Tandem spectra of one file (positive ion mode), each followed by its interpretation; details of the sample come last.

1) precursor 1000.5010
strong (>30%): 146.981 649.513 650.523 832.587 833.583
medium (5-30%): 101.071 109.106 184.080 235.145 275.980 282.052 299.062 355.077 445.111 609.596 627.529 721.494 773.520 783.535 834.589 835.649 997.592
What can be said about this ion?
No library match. No formula scored well. Low-mass fragments fit 101.071 C4H9N2O+. Eluted at 828 s.

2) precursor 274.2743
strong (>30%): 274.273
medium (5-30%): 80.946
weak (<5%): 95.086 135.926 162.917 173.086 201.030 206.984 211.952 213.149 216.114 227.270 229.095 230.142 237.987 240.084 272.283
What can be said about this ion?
Ion formula probably C16H36NO2+. This scan alone may not settle the call. Eluted at 831 s.

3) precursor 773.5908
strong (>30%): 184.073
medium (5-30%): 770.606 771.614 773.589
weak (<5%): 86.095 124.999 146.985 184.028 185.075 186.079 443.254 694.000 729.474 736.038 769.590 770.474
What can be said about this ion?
Ion formula probably C43H83NO8P+. Eluted at 834 s.

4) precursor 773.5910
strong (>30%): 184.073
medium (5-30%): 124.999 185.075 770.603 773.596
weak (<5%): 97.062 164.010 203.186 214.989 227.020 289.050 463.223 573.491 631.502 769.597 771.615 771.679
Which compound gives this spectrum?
Ion formula probably C43H83NO8P+. Eluted at 825 s.

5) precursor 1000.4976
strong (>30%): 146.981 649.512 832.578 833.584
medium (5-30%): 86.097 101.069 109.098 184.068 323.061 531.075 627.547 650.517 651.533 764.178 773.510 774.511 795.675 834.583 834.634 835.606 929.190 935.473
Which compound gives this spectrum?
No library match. No formula scored well. Low-mass fragments fit 86.097 C5H12N+. Eluted at 833 s.

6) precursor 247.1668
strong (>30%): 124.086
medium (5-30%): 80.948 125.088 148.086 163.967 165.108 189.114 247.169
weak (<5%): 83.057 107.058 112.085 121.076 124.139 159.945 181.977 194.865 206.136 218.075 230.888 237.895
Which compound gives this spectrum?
Ion formula probably C12H19N6+. This scan alone may not settle the call. Eluted at 825 s.
Peaks: 189.114 C10H13N4+ | 148.086 C8H10N3+ | 124.086 C6H10N3+ | 121.076 C7H9N2+

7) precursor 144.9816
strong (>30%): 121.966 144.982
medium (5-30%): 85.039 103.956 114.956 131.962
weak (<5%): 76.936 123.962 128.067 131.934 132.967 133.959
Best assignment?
Likely inorganic or metal-containing ion. Eluted at 813 s.

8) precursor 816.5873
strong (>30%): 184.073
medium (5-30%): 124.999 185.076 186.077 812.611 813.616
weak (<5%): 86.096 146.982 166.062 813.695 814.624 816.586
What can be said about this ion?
Ion formula probably C48H83NO7P+. This ion alone may not settle the call. Eluted at 809 s.
Peaks: 816.586 C48H83NO7P+ (precursor) | 184.073 C5H15NO4P+ | 124.999 C2H6O4P+

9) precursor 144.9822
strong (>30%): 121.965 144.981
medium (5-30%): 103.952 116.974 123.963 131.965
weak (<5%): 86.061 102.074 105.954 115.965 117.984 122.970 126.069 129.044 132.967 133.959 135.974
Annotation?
Likely inorganic or metal-containing ion. Eluted at 816 s.

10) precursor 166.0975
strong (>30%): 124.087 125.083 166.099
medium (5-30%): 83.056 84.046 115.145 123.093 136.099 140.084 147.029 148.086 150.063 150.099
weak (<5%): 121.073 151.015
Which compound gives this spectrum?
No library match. Tentative formulas, best first: C8H12N3O+ (score 0.81, explains 46%). Top candidate: [M+H]+ of C8H11N3O. Assuming C8H12N3O+: fragment formulas: 148.086 C8H10N3+, 124.087 C6H10N3+. Neutral losses: C2H2O to 124.087. Eluted at 825 s.

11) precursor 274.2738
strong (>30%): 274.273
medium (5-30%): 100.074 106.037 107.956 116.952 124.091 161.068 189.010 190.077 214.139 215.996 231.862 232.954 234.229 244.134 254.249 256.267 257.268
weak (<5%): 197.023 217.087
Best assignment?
Composition C16H36NO2+; not identified further. This scan alone may not settle the call. Eluted at 831 s.

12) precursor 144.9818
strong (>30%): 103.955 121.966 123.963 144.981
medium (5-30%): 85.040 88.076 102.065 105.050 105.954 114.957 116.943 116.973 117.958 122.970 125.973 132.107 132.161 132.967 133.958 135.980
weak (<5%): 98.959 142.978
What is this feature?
Likely inorganic or metal-containing ion. Eluted at 815 s.

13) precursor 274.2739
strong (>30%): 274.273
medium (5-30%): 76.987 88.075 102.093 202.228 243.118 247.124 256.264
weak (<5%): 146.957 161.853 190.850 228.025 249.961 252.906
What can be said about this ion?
Composition C16H36NO2+; not identified further. Eluted at 806 s.

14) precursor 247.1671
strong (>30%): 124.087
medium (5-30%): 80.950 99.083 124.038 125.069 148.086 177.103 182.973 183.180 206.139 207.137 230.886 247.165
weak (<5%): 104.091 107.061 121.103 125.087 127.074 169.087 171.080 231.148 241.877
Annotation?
Ion formula probably C12H19N6+. This scan alone may not settle the call. Eluted at 794 s.
Peaks: 247.165 C12H19N6+ (precursor) | 206.139 C10H16N5+ | 148.086 C8H10N3+ | 124.087 C6H10N3+ | 107.061 C6H7N2+

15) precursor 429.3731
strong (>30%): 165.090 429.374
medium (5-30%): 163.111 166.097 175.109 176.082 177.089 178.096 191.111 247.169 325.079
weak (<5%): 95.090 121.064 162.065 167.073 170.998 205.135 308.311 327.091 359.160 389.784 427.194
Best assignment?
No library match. Tentative formulas, best first: C29H49O2+ (score 0.39, explains 34%). Low-mass fragments fit 166.097 C8H12N3O+, 163.111 C11H15O+, 121.064 C8H9O+. Eluted at 801 s.

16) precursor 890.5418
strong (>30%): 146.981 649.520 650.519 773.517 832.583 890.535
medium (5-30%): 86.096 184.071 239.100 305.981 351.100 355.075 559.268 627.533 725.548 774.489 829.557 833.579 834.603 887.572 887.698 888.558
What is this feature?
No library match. No formula scored well. Low-mass fragments fit 86.096 C5H12N+. Eluted at 809 s.

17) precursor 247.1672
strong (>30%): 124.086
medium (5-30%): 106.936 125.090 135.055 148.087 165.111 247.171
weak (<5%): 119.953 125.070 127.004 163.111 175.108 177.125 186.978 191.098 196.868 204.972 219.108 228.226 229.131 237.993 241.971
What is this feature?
Ion formula probably C12H19N6+. This scan alone may not settle the call. Eluted at 791 s.
Peaks: 148.087 C8H10N3+ | 124.086 C6H10N3+

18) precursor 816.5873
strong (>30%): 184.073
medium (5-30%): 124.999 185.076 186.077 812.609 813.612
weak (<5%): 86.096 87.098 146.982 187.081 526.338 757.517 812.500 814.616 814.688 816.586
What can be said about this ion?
Composition C46H84NNaO7P+; not identified further. Likely class: Glycerophospholipids. This ion alone may not settle the call. Eluted at 833 s.
Peaks: 816.586 C46H84NNaO7P+ (precursor) | 86.096 C5H12N+

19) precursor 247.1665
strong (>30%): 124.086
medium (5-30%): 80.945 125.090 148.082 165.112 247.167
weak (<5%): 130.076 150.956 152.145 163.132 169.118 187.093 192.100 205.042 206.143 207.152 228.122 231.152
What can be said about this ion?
Composition C12H19N6+; not identified further. This scan alone may not settle the call. Eluted at 826 s.
Peaks: 247.167 C12H19N6+ (precursor) | 165.112 C8H13N4+ | 124.086 C6H10N3+

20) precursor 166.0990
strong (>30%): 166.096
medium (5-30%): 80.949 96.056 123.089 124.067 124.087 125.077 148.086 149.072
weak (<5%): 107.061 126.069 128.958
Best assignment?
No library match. No formula scored well. Neutral losses: NH3 to 149.072, C2H2O to 124.087. Low-mass fragments fit 107.061 C6H7N2+. Eluted at 824 s.

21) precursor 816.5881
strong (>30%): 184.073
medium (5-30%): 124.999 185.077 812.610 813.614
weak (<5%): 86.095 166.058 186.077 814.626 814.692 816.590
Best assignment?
Composition C46H84NNaO7P+; not identified further. Likely class: Glycerophospholipids. This ion alone may not settle the call. Eluted at 830 s.

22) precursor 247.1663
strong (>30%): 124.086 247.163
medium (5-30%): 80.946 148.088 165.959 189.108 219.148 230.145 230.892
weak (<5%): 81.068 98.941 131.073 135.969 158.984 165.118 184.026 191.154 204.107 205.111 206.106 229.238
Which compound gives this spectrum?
Ion formula probably C12H19N6+. This scan alone may not settle the call. Eluted at 828 s.
Peaks: 247.163 C12H19N6+ (precursor) | 124.086 C6H10N3+

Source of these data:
Source: Homo sapiens
Mass spectrometer: maXis 4G
Preparation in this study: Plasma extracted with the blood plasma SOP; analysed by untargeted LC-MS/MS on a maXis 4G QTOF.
Clinical group: liver cirrhosis
Material: blood plasma
Title: Nobel twin study blood plasma
